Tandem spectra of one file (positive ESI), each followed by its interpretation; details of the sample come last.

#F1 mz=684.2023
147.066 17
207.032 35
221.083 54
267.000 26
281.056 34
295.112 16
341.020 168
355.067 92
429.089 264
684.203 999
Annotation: Likely siloxane background ion. RT 486 s.

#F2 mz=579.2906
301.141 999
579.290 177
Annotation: The ion is C32H44NaO8+. A better scan would help confirm this. RT 493 s.
Peaks: 301.141 C16H22NaO4+ | 579.290 C32H44NaO8+ precursor

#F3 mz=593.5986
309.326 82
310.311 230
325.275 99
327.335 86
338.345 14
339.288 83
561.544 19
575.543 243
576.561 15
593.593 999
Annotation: The ion is C38H77N2O2+. RT 494 s.

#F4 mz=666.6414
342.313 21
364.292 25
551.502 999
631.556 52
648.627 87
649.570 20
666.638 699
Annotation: Tentative composition C42H84NO4+. RT 496 s.
Peaks: 551.502 C35H67O4+ (loss of C7H17N) | 648.627 C42H82NO3+ (loss of H2O) | 666.638 C42H84NO4+ precursor

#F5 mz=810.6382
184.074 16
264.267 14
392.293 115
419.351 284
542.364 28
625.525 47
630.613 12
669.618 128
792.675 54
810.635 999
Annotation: Tentative composition C47H89NO7P+. RT 497 s.
Peaks: 264.267 C18H34N+ | 419.351 C27H47O3+ | 669.618 C45H81O3+ (loss of C2H8NO4P) | 810.635 C47H89NO7P+ precursor

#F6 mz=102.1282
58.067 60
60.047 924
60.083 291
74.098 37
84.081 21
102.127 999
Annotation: Tentative composition C6H16N+. Some main peaks are unassigned, so the spectrum may be mixed. RT 498 s.

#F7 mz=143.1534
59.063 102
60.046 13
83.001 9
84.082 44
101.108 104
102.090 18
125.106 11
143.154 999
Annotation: C8H19N2+; most likely C8H18N2 as [M+H]+. No structure assigned. Class: Organonitrogen compounds. RT 500 s.
Structure candidates for C8H18N2 [M+H]+, most likely first: N,N'-di(propan-2-yl)ethene-1,2-diamine, CC(C)NC=CNC(C)C, p=6% | N,N'-di(propan-2-yl)ethanimidamide, CC(=NC(C)C)NC(C)C, p=6% | other, p=88%
Peaks: 84.082 C5H10N+ (loss of C3H9N) | 101.108 C5H13N2+ (loss of C3H6) | 143.154 C8H19N2+ precursor

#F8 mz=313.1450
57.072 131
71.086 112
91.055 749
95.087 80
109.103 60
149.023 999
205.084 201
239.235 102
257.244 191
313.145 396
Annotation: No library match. Ranked ion formulas (unconfirmed): C19H21O4+ 0.17. Fragments with one fitting formula: 91.055 C7H7+, 71.086 C5H11+. RT 501 s.

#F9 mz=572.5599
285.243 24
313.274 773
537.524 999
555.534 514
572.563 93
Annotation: Tentative composition C35H74NO4+. RT 501 s.
Peaks: 313.274 C19H37O3+ | 537.524 C35H69O3+ (loss of H2O + NH3) | 555.534 C35H71O4+ (loss of NH3) | 572.563 C35H74NO4+ precursor

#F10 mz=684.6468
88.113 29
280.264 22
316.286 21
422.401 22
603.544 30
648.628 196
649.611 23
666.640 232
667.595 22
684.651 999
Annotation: A weak lead: Cer 42:0;O4, C42H85NO5, [M+H]+. RT 502 s.
Peaks: 88.113 C5H14N+ | 280.264 C18H34NO+ | 316.286 C18H38NO3+ | 648.628 C42H82NO3+ (loss of 2 H2O) | 649.611 C42H81O4+ (loss of H2O + NH3) | 666.640 C42H84NO4+ (loss of H2O) | 684.651 C42H86NO5+ precursor

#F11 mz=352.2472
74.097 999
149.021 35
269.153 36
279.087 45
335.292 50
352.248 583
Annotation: The ion is C20H34NO4+. A better scan would help confirm this. RT 505 s.
Peaks: 74.097 C4H12N+ | 352.248 C20H34NO4+ precursor

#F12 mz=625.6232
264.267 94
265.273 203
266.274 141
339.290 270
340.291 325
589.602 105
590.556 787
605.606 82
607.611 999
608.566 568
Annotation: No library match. No confident formula. Neutral losses: H2O to 607.611, 2 H2O to 589.602. RT 506 s.

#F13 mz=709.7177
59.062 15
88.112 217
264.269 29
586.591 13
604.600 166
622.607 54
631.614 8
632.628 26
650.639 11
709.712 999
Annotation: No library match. Ranked ion formulas (unconfirmed): C45H93N2O3+ 0.19. Fragments with one fitting formula: 88.112 C5H14N+. RT 507 s.

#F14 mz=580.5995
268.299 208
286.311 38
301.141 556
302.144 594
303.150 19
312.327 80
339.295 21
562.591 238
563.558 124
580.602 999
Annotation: C38H78NO2+; most likely C38H77NO2 as [M+H]+. No structure assigned. RT 508 s.

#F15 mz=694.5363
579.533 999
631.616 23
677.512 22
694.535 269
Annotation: The ion is C37H77NO8P+. RT 510 s.

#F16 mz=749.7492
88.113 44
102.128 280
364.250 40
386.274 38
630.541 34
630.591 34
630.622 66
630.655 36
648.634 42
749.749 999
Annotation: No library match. Ranked ion formulas (unconfirmed): C48H97N2O3+ 0.19. Fragments with one fitting formula: 102.128 C6H16N+, 88.113 C5H14N+. RT 510 s.

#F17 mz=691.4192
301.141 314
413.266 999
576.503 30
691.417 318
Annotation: C40H60NaO8+; most likely C40H60O8 as [M+Na]+. No structure assigned. RT 519 s.
Peaks: 301.141 C16H22NaO4+ | 691.417 C40H60NaO8+ precursor

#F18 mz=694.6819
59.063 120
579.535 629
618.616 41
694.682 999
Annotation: Likely inorganic or metal-containing ion. RT 519 s.

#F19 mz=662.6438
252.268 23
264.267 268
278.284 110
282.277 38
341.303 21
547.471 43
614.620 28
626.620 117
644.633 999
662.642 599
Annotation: A weak lead: Cer 43:2;O2, C43H83NO3, [M+H]+. RT 521 s.
Peaks: 264.267 C18H34N+ | 278.284 C19H36N+ | 626.620 C43H80NO+ (loss of 2 H2O) | 644.633 C43H82NO2+ (loss of H2O) | 662.642 C43H84NO3+ precursor

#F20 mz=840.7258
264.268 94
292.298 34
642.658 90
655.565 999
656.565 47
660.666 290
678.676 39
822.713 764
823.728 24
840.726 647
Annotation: The ion is C50H98NO8+. RT 528 s.
Peaks: 264.268 C18H34N+ | 660.666 C44H86NO2+ (loss of C6H12O6) | 822.713 C50H96NO7+ (loss of H2O) | 840.726 C50H98NO8+ precursor

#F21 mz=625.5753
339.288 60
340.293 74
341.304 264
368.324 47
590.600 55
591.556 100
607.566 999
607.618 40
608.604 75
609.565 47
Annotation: Tentative composition C39H77O5+. Another ion of the same compound would help confirm this. RT 531 s.
Peaks: 339.288 C21H39O3+ | 341.304 C21H41O3+ | 607.566 C39H75O4+ (loss of H2O)

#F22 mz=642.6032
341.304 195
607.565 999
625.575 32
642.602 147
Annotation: Tentative composition C39H80NO5+. RT 531 s.
Peaks: 341.304 C21H41O3+ | 607.565 C39H75O4+ (loss of H2O + NH3) | 642.602 C39H80NO5+ precursor

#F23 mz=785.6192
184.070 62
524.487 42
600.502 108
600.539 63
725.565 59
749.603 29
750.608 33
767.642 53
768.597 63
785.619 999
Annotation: Tentative composition C44H86N2O7P+. A better scan would help confirm this. RT 533 s.

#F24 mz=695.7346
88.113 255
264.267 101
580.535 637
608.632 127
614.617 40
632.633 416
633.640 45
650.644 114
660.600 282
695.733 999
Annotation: Likely inorganic or metal-containing ion. RT 534 s.

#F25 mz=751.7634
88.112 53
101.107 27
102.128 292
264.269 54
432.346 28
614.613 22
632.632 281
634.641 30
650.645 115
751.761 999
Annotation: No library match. Ranked ion formulas (unconfirmed): C48H99N2O3+ 0.11. Fragments with one fitting formula: 102.128 C6H16N+, 101.107 C5H13N2+, 88.112 C5H14N+. RT 534 s.

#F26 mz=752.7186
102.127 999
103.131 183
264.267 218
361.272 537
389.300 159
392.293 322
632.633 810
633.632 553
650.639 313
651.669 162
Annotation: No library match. No confident formula. Fragments with one fitting formula: 102.127 C6H16N+. RT 534 s.

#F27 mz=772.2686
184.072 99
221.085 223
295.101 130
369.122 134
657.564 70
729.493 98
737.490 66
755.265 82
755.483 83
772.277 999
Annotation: Likely siloxane background ion. A better scan would help confirm this. RT 545 s.

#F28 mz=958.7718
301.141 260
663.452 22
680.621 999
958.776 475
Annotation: Tentative composition C56H105NNaO9+. Another ion of the same compound would help confirm this. RT 555 s.
Peaks: 680.621 C42H82NO5+ | 958.776 C56H105NNaO9+ precursor

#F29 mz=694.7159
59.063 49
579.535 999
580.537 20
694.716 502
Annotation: Likely inorganic or metal-containing ion. RT 559 s.

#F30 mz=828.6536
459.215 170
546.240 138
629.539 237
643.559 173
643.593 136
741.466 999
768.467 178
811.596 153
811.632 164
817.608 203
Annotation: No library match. No confident formula. RT 565 s.

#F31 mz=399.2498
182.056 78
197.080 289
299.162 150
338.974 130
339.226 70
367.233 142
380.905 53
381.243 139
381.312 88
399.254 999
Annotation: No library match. No confident formula. RT 568 s.

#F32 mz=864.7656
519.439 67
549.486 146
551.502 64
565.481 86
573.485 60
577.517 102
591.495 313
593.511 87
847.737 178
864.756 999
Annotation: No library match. No confident formula. Neutral losses: NH3 to 847.737. RT 572 s.

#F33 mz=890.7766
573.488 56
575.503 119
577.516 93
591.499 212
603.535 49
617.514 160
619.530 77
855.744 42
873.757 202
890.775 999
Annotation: Tentative composition C55H104NO7+. RT 575 s.
Peaks: 573.488 C37H65O4+ | 575.503 C37H67O4+ | 577.516 C37H69O4+ | 591.499 C37H67O5+ | 603.535 C39H71O4+ | 617.514 C39H69O5+ | 619.530 C39H71O5+ | 855.744 C55H99O6+ (loss of H2O + NH3) | 873.757 C55H101O7+ (loss of NH3) | 890.775 C55H104NO7+ precursor

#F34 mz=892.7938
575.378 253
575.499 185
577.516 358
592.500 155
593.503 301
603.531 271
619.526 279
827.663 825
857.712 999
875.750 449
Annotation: The ion is C55H106NO7+. A better scan would help confirm this. RT 576 s.

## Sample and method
Organism or sample type: Mus musculus
Study design: Macrophages from wild type and RAGE knockout mice were left untreated or exposed to BSA control, palmitate plus oleate, or conditioned media from adipocytes treated with BSA or palmitate plus oleate. The study examines how fatty acids and genotype affect macrophage lipid levels, with 4 replicates per group.
Material: macrophages
Genotype: wild type
Treatment: adipocyte conditioned medium, BSA
Method: QTOF positive mode
Data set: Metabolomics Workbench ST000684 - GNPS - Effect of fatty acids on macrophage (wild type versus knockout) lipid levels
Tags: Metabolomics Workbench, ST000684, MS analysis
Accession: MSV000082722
